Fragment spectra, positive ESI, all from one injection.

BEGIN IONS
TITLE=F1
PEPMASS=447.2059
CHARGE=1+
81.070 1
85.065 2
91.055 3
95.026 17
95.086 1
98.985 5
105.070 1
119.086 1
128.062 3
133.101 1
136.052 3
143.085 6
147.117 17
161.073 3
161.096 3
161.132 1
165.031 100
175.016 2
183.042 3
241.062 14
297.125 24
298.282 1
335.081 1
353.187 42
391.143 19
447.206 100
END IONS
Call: Fragments with one fitting formula: 147.117 C11H15+, 143.085 C11H11+. Candidate ion formulas, none certain: C21H37O6P2+ (95% of fragment height). Elutes at 692 s.

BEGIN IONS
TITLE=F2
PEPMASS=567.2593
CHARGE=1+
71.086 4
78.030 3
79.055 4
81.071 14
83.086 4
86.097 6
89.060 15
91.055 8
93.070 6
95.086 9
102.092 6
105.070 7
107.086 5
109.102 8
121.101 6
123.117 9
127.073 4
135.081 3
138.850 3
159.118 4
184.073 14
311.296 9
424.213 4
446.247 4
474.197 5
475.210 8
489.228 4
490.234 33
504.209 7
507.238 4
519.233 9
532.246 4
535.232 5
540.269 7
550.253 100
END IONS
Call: Fragments with one fitting formula: 123.117 C9H15+, 109.102 C8H13+, 95.086 C7H11+, 89.060 C4H9O2+, 81.071 C6H9+. Elutes at 710 s.

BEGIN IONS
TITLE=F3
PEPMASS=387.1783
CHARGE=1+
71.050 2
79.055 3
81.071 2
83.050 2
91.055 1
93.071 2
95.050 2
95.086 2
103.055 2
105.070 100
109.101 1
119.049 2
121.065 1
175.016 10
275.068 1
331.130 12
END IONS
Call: Ion formula probably C22H27O6+. Elutes at 726 s.
Possible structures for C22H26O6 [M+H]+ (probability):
Cc1ccc(C2OC3COC(c4ccc(C)cc4)OC3C(C(O)CO)O2)cc1, p=0.49
none of these, p=0.51

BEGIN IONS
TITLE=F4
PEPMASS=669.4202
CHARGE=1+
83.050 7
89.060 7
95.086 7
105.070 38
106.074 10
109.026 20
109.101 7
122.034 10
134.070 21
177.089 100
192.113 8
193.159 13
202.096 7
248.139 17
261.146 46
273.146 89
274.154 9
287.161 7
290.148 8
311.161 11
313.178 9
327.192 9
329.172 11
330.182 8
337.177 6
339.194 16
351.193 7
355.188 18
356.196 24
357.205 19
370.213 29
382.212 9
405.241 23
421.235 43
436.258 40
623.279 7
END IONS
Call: Fragments with one fitting formula: 109.101 C8H13+, 105.070 C8H9+, 95.086 C7H11+, 89.060 C4H9O2+, 83.050 C5H7O+. Elutes at 766 s.

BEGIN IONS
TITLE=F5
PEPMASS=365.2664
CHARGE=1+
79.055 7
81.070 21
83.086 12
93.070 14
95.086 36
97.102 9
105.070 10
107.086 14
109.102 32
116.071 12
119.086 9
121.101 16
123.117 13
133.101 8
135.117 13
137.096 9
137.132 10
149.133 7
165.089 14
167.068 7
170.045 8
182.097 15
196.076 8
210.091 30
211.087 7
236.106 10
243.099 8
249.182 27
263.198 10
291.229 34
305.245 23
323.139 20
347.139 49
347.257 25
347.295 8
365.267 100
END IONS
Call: Neutral losses: H2O to 347.257, C2H4O2 to 305.245. Fragments with one fitting formula: 121.101 C9H13+, 109.102 C8H13+, 107.086 C8H11+, 95.086 C7H11+, 81.070 C6H9+. Elutes at 753 s.

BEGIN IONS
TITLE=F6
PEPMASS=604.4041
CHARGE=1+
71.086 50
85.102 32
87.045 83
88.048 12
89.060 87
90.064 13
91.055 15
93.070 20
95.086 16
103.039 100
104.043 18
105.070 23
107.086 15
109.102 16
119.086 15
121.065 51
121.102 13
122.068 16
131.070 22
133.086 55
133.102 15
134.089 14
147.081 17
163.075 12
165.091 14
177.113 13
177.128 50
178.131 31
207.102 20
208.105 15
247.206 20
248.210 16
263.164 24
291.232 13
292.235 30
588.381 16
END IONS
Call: Fragments with one fitting formula: 133.086 C6H13O3+, 121.065 C8H9O+, 103.039 C4H7O3+, 89.060 C4H9O2+, 87.045 C4H7O2+. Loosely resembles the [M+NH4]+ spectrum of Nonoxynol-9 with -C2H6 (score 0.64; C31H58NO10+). Elutes at 767 s.

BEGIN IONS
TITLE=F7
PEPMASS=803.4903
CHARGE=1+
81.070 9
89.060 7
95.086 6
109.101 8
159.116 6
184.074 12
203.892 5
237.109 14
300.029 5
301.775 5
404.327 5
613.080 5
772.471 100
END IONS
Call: Ion formula probably C43H72NaO12+. Another ion of the same compound would help confirm this. Elutes at 769 s.

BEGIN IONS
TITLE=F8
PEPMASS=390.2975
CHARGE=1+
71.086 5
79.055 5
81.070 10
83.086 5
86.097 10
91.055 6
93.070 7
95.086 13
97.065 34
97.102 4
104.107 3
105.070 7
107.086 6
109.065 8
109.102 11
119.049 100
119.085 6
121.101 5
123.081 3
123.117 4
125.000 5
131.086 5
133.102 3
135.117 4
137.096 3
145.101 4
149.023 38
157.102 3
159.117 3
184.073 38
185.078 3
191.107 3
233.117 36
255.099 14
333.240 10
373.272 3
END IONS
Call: Fragments with one fitting formula: 109.102 C8H13+, 97.065 C6H9O+, 95.086 C7H11+, 86.097 C5H12N+, 81.070 C6H9+. Elutes at 735 s.

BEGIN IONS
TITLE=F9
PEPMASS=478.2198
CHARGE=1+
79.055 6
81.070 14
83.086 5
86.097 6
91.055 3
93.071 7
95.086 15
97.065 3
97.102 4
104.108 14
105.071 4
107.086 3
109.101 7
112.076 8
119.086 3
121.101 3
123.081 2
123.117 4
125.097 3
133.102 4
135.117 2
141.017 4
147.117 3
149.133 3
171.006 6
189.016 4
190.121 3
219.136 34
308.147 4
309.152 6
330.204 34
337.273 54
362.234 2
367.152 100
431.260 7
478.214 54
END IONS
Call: Fragments with one fitting formula: 112.076 C6H10NO+, 109.101 C8H13+, 104.108 C5H14NO+, 95.086 C7H11+, 81.070 C6H9+. Elutes at 715 s.

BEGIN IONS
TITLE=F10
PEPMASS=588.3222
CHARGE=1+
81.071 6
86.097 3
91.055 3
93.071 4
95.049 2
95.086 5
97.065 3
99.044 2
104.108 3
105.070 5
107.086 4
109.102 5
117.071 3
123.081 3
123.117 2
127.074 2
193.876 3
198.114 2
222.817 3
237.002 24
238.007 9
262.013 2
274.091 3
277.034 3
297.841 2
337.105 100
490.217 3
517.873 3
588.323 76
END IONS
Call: Fragments with one fitting formula: 109.102 C8H13+, 105.070 C8H9+, 95.086 C7H11+. Elutes at 697 s.

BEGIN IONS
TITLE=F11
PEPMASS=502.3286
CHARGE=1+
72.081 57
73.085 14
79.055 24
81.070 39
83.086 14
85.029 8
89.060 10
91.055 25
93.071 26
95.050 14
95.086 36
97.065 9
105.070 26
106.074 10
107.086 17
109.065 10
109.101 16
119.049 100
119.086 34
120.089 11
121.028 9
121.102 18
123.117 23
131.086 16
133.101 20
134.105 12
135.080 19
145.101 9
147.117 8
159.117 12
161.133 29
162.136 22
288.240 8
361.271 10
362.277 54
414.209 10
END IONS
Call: Ion formula probably C26H49NO6P+. Another ion of the same compound would help confirm this. Elutes at 719 s.

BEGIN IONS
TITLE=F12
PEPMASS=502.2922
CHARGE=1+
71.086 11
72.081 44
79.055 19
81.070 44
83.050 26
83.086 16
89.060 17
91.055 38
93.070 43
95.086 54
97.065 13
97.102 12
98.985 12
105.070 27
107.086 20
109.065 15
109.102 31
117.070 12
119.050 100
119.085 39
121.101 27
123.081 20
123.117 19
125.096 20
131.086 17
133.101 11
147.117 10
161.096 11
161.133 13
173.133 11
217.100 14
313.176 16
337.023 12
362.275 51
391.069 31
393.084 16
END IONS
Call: Fragments with one fitting formula: 119.085 C9H11+, 95.086 C7H11+, 93.070 C7H9+, 81.070 C6H9+, 72.081 C4H10N+. Candidate ion formulas, none certain: C25H45NO7P+ (95% of fragment height). The first would be C25H44NO7P as [M+H]+. Elutes at 723 s.

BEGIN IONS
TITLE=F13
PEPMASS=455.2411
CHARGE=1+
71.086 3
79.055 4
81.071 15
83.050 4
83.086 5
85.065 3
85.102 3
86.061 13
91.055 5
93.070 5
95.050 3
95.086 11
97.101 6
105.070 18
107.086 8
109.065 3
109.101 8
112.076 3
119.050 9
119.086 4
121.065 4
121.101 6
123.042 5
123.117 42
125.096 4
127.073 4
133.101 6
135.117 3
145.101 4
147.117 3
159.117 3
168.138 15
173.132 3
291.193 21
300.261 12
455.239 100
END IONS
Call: Fragments with one fitting formula: 123.117 C9H15+, 105.070 C8H9+, 95.086 C7H11+, 86.061 C4H8NO+, 81.071 C6H9+. Elutes at 709 s.

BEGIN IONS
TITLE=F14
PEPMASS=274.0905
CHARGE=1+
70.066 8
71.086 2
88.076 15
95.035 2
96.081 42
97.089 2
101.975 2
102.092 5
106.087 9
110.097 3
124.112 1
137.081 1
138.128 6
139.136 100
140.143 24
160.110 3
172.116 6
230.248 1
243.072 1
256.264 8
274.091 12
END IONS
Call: Fragments with one fitting formula: 106.087 C4H12NO2+, 102.092 C5H12NO+, 96.081 C6H10N+, 88.076 C4H10NO+. Elutes at 698 s.

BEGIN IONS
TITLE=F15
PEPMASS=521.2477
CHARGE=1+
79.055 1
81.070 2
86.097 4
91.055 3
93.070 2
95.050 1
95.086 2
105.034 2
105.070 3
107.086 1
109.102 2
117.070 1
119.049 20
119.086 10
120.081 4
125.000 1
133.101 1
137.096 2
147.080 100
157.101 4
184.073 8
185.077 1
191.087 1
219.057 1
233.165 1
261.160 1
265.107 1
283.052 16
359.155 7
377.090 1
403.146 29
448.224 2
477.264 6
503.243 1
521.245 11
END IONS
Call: Fragments with one fitting formula: 147.080 C10H11O+, 119.086 C9H11+. Elutes at 732 s.

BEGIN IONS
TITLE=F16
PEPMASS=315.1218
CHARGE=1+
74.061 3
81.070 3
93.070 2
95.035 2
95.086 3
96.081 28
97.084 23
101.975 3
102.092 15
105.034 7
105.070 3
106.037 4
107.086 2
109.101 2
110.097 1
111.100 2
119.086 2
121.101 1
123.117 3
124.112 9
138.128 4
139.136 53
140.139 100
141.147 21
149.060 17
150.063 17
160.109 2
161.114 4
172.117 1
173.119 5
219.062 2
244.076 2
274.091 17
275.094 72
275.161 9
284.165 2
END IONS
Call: Fragments with one fitting formula: 124.112 C8H14N+, 102.092 C5H12NO+, 96.081 C6H10N+. Elutes at 698 s.

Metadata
Study organism: Streptomyces
MS platform: Q Exactive
Sample metadata: extract: methanol
Title: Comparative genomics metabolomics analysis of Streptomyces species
